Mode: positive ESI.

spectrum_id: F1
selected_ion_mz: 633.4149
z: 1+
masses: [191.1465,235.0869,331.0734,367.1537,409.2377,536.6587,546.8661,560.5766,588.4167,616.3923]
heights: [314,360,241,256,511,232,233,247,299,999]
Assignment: Formula candidates: C41H53N4O2+ (score 0.47, explains 51%). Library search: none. tR 5957 s. CE 35.

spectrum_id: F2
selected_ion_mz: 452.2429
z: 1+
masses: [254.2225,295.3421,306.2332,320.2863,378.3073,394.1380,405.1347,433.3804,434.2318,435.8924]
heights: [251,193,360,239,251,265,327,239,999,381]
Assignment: Best ion formula, uncertain: C27H34NO5+. Much of the strong signal is not assigned to this ion. tR 6073 s. CE 35.

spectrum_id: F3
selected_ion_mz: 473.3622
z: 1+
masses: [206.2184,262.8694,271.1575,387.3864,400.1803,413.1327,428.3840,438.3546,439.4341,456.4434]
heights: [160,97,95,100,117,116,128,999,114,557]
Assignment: Best ion formula, uncertain: C30H49O4+. Much of the strong signal is not assigned to this ion. tR 5856 s. CE 35.

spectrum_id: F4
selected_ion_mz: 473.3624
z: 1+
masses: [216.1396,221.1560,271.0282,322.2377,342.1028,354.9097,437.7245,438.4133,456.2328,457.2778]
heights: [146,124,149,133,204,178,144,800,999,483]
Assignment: Best ion formula, uncertain: C30H49O4+. Much of the strong signal is not assigned to this ion. tR 5854 s. CE 35.

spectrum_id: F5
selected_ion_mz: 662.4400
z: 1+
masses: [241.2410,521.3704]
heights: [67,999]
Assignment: Formula candidates: C34H65NO9P+ (score 0.19, explains 72%). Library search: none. tR 5880 s. CE 35.

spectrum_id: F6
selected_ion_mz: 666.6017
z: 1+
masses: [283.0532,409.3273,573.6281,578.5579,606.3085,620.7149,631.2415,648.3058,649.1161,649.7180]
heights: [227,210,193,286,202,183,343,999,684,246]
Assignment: Best ion formula, uncertain: C41H80NO5+. A better scan would help confirm this. Much of the strong signal is not assigned to this ion. tR 5874 s. CE 35.

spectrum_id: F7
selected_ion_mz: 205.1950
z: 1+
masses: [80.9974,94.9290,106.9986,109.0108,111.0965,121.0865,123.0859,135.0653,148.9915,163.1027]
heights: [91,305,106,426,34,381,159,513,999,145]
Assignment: No confident formula. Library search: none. tR 6086 s. CE 35.

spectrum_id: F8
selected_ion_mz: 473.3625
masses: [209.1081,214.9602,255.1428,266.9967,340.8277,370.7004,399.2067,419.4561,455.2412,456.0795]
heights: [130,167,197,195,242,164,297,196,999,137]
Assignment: Best ion formula, uncertain: C30H49O4+. A better scan would help confirm this. Much of the strong signal is not assigned to this ion. tR 5846 s. CE 35.

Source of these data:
Listed for the study as a whole: Petroselinum crispum, blank sample
MS platform: LTQ-FT (Thermo Fisher Scientific)
Run details: treatment: greenhouse grown; organism: Petroselinum crispum; cultivar: Paramount; tissue: shoot
Dataset: LC-MS analysis of parsley
Accession: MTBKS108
